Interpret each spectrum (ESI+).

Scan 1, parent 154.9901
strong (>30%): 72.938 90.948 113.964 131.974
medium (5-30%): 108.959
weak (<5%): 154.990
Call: Reads as inorganic or metal-containing ion. Retention time: 0.1 min.

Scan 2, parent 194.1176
strong (>30%): 135.044 [C8H7O2+ loss of C3H9N] 194.118 [C11H16NO2+ precursor]
medium (5-30%): 58.066 [C3H8N+]
weak (<5%): 107.049 [C7H7O+ loss of C4H9NO]
Call: [M]+ of C11H16NO2; best candidate, uncertain: (4-carboxyphenyl)methyl-trimethylazanium, C[N+](C)(C)Cc1ccc(C(=O)O)cc1. Retention time: 0.1 min.
Candidates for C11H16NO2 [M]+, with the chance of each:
0.58 (4-carboxyphenyl)methyl-trimethylazanium, C[N+](C)(C)Cc1ccc(C(=O)O)cc1
0.06 (3-carboxyphenyl)methyl-trimethylazanium, C[N+](C)(C)Cc1cccc(C(=O)O)c1
0.36 not listed

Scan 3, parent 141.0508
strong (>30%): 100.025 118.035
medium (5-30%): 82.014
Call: Reads as magnesium adduct ion (MgC4H9N2O2+). Retention time: 0.2 min.

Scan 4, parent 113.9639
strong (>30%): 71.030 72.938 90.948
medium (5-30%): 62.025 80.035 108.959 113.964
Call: Reads as iron adduct ion (FeC2H4NO+). Retention time: 0.2 min.

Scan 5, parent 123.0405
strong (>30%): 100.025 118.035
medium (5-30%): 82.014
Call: Reads as magnesium adduct ion (MgC4H7N2O+). Retention time: 0.3 min.

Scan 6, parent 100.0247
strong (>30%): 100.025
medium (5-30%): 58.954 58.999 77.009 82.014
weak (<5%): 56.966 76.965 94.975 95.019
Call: Reads as magnesium adduct ion (MgC2H6NO2+). Retention time: 0.3 min.

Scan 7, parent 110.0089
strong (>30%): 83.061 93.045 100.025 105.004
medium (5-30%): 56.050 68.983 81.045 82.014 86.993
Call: Reads as magnesium adduct ion (MgC3H4NO2+). Retention time: 0.3 min.

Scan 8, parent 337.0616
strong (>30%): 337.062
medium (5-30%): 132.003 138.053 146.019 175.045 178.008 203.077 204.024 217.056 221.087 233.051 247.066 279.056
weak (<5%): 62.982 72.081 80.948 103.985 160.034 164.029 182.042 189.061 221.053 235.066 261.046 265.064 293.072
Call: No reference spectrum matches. Tentative formulas, best first: C16H14N2NaO3S+ 0.09. Low-mass fragments fit 72.081 C4H10N+. Retention time: 0.3 min.

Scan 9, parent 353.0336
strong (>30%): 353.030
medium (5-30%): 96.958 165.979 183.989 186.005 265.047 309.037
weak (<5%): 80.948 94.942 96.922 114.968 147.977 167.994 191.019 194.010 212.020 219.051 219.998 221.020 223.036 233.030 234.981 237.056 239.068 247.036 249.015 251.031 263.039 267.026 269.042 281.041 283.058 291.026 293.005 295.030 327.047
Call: Reads as metal adduct ion. Retention time: 0.3 min.

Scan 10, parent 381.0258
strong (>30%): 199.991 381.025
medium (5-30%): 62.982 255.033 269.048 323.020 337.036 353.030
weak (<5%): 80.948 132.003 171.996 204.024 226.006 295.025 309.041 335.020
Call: Best ion formula, uncertain: C14H10ClF4N2O4+. Retention time: 0.3 min.

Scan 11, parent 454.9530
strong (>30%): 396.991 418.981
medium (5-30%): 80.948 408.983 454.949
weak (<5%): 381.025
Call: Reads as inorganic or metal-containing ion. A better scan would help confirm this. Retention time: 0.4 min.

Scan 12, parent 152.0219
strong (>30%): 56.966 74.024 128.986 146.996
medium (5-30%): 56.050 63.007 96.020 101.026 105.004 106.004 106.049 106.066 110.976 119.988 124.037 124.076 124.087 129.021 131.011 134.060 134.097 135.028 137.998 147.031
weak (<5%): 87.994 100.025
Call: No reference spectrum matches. Formula: undetermined. Low-mass fragments fit 96.020 C3H2N3O+, 74.024 C2H4NO2+. Retention time: 0.4 min.

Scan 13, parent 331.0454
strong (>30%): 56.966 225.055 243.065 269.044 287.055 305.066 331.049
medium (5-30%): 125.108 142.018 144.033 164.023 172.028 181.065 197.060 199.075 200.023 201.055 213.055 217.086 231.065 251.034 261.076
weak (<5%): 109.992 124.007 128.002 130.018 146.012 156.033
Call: Reads as calcium adduct ion (CaC10H15N2O8+). A better scan would help confirm this. Retention time: 0.4 min.

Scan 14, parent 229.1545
strong (>30%): 229.155 [C11H21N2O3+ precursor]
medium (5-30%): 70.066 [C4H8N+ pyrrolinium (proline/pyrrolidine immonium)] 142.086 [C7H12NO2+ loss of C4H9NO]
weak (<5%): 58.066 [C3H8N+] 60.082 [C3H10N+ protonated trimethylamine] 114.055 [C5H8NO2+] 124.076 [C7H10NO+] 132.066 [C5H10NO3+ loss of C6H11N] 170.081 [C8H12NO3+ loss of C3H9N] 195.021
Call: [M]+ of C11H21N2O3, probably Tmap, CC(C(=O)N1CCCC1C(=O)[O-])[N+](C)(C)C. Class: Carboxylic acids and derivatives. Retention time: 0.4 min.
Candidates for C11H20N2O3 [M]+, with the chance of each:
0.70 Tmap, CC(C(=O)N1CCCC1C(=O)[O-])[N+](C)(C)C
0.30 not listed

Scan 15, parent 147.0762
strong (>30%): 84.045 [C4H6NO+ loss of CH5NO2] 84.081 119.049 130.050 [C5H8NO3+ loss of NH3]
medium (5-30%): 56.966 91.055 101.071 [C4H9N2O+ loss of CH2O2] 130.086
weak (<5%): 103.055 147.076 [C5H11N2O3+ precursor]
Call: [M+H]+ of C5H10N2O3, probably Glutamine, NC(=O)CCC(N)C(=O)O. Class: Carboxylic acids and derivatives. Retention time: 0.4 min.
Candidates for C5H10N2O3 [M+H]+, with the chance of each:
0.81 Glutamine, NC(=O)CCC(N)C(=O)O
0.19 not listed

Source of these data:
Organism or sample type: Homo sapiens
MS platform: Q Exactive
Study design: Human plasma and cerebrospinal fluid were profiled by untargeted LC-MS/MS to study metabolic differences linked to Alzheimer's disease. Samples come from subjects classed as healthy or chronic illness, with CSF and plasma from many of the same people.
Extract: methanol-water (4:1)
Method: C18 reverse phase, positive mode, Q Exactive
Clinical group: healthy
Material: blood plasma
Title: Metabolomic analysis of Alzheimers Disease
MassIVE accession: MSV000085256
